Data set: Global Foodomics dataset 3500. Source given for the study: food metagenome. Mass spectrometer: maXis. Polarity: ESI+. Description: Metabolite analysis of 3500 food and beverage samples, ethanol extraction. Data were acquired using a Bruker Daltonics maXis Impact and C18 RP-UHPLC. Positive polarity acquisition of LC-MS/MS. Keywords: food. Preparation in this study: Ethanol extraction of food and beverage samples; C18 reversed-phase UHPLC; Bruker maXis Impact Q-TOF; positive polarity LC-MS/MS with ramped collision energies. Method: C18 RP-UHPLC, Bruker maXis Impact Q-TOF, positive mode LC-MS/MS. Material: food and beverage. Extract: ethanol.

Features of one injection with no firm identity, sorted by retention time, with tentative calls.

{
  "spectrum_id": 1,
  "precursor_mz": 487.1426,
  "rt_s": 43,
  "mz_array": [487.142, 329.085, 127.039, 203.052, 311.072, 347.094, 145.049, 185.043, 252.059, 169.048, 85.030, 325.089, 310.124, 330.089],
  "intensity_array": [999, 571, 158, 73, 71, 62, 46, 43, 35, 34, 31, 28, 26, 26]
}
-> Best ion formula, uncertain: C19H28NaO13+.
Peak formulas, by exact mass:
  487.142 C19H28NaO13+ precursor
  329.085 C12H18NaO9+ (C7H10O4 lost)
  325.089 C13H18NaO8+ (C6H10O5 lost)
  185.043 C6H10NaO5+
  169.048 C6H10NaO4+
  145.049 C4H10NaO4+
  127.039 C6H7O3+

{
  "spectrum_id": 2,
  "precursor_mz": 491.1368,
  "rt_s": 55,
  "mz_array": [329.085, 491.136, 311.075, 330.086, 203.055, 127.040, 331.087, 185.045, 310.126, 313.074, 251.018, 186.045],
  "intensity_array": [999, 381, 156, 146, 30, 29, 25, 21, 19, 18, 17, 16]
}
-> Best ion formula, uncertain: C18H28NaO14+.
Peak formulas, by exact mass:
  491.136 C18H28NaO14+ precursor
  329.085 C12H18NaO9+ (C6H10O5 lost)
  311.075 C12H16NaO8+ (C6H12O6 lost)
Chance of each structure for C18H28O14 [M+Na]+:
  CC(=O)C1(OC2(CO)OC(CO)C(O)C2O)OC(CO)C(O)C(O)(C(C)=O)C1(O)C(C)=O (0.07)
  CC(=O)OCC1(OC2OC(CO)C(O)C(O)C2O)OC(CO)C(OC(C)=O)C1OC(C)=O (0.04)
  none of these (0.89)

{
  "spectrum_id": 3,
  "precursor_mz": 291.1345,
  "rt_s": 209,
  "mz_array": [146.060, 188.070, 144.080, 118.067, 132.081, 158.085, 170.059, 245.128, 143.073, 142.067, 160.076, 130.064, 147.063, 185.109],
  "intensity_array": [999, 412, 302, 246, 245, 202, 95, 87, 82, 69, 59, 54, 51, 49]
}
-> Likely formula C15H18N2O4 ([M+H]+, ion C15H19N2O4+).
Peak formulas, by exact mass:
  185.109 C12H13N2+ (C3H6O4 lost)
  160.076 C10H10NO+ (C5H9NO3 lost)
  158.085 C10H10N2+•
  146.060 C9H8NO+ (C6H11NO3 lost)
  142.067 C10H8N+ (C5H11NO4 lost)
  132.081 C9H10N+ (C6H9NO4 lost)
Chance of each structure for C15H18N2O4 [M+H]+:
  CC(CC(=O)O)NC(Cc1c[nH]c2ccccc12)C(=O)O (0.18)
  COC(=O)C(C)NC(Cc1c[nH]c2ccccc12)C(=O)O (in silico) (0.09)
  none of these (0.73)

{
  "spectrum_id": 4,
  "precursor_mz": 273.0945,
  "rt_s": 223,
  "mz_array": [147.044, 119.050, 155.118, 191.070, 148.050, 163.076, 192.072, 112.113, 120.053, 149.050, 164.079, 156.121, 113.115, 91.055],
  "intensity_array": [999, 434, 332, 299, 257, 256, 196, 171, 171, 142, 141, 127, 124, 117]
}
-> Low-mass fragments fit 91.055 C7H7+.

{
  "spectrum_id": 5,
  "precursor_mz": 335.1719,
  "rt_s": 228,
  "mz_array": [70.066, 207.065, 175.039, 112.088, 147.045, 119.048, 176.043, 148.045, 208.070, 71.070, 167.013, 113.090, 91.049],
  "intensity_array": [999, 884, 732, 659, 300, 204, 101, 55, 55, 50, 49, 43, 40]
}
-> Likely formula C16H22N4O4 ([M+H]+, ion C16H23N4O4+).
Peak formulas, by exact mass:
  207.065 C11H11O4+ (C5H12N4 lost)
  147.045 C9H7O2+ (C7H16N4O2 lost)
  119.048 C6H5N3+•
  112.088 C5H10N3+
  70.066 C4H8N+
Chance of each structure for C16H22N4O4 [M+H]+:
  COc1cc(C=CC(=O)NC2CCCN2C(=N)N)cc(OC)c1O (in silico) (0.14)
  none of these (0.86)

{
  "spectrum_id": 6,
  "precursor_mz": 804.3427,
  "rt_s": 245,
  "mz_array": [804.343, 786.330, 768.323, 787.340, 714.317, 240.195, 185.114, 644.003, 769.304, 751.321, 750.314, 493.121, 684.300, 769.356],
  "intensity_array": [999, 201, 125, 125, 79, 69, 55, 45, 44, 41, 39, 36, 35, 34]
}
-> Precursor loses 2 H2O to 768.323, 3 H2O to 750.314.

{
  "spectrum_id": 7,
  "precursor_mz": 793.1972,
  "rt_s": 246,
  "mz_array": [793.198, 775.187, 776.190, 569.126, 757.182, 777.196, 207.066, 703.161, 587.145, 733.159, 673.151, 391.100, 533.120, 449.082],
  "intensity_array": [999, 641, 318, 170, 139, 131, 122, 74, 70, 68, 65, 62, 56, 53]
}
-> Best ion formula, uncertain: C37H38NaO18+. Another ion of the same compound would help confirm this.

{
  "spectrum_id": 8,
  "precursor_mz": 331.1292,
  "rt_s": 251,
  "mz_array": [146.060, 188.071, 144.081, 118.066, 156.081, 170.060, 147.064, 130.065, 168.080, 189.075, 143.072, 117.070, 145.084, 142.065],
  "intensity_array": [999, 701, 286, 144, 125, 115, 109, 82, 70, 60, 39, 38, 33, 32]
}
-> Low-mass fragments fit 144.081 C10H10N+, 118.066 C8H8N+.

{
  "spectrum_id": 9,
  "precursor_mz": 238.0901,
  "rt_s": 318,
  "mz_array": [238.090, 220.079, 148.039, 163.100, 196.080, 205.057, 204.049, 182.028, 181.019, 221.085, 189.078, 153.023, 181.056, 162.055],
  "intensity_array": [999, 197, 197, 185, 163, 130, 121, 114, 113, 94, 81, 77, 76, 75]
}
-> Best ion formula, uncertain: C12H16NO2S+. This scan alone may not settle the call.
Peak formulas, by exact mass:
  238.090 C12H16NO2S+ precursor
  220.079 C12H14NOS+ (H2O lost)
  205.057 C11H11NOS+•
  204.049 C11H10NOS+ (CH6O lost)
  196.080 C10H14NOS+ (C2H2O lost)
  182.028 C8H8NO2S+ (C4H8 lost)
  181.056 C9H11NOS+•
  163.100 C10H13NO+•
  162.055 C9H8NO2+ (C3H8S lost)
  148.039 C8H6NO2+ (C4H10S lost)

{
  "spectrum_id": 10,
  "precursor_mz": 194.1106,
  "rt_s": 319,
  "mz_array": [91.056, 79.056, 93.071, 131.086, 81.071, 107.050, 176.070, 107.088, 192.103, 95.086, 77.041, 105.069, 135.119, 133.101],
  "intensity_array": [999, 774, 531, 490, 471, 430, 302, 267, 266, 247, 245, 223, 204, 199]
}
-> Unassigned.

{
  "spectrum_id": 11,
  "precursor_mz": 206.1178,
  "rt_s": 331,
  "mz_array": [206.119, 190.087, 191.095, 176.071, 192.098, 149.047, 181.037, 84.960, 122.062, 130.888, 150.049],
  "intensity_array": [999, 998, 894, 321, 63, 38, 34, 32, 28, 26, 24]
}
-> Likely formula C12H15NO2 ([M+H]+, ion C12H16NO2+).
Peak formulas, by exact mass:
  206.119 C12H16NO2+ precursor
  191.095 C11H13NO2+•
  190.087 C11H12NO2+ (CH4 lost)
  176.071 C10H10NO2+ (C2H6 lost)

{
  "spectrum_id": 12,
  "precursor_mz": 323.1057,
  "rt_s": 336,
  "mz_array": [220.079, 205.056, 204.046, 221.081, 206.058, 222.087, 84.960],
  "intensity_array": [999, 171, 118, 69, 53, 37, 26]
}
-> Likely formula C15H18N2O4S ([M+H]+, ion C15H19N2O4S+).
Peak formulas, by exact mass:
  220.079 C12H14NOS+ (C3H5NO3 lost)
  205.056 C11H11NOS+•

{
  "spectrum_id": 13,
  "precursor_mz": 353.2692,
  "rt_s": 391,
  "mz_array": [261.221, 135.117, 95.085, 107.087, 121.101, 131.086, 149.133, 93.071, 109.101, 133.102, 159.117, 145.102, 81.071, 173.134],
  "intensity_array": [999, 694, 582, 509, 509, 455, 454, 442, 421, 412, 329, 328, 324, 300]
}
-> The ion is C21H37O4+.
Peak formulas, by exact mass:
  173.134 C13H17+ (C8H20O4 lost)
  159.117 C12H15+ (C9H22O4 lost)
  149.133 C11H17+
  145.102 C11H13+
  135.117 C10H15+
  133.102 C10H13+
  131.086 C10H11+
  121.101 C9H13+
  109.101 C8H13+
  107.087 C8H11+
  95.085 C7H11+
  93.071 C7H9+
  81.071 C6H9+

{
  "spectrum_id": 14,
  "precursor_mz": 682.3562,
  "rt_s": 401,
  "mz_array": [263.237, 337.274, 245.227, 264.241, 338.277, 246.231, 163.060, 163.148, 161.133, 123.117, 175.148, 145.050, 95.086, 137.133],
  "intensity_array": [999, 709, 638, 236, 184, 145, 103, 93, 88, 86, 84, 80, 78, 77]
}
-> Low-mass fragments fit 163.148 C12H19+, 161.133 C12H17+, 137.133 C10H17+, 123.117 C9H15+, 95.086 C7H11+.

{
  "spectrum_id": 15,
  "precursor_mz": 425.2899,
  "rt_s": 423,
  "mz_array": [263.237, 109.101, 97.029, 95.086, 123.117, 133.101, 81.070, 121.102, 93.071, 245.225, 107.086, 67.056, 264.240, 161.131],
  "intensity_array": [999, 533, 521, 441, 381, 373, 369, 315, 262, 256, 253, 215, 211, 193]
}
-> The ion is C24H41O6+.
Peak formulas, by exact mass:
  133.101 C10H13+
  123.117 C9H15+
  121.102 C9H13+
  109.101 C8H13+
  107.086 C8H11+
  97.029 C5H5O2+
  95.086 C7H11+
  81.070 C6H9+
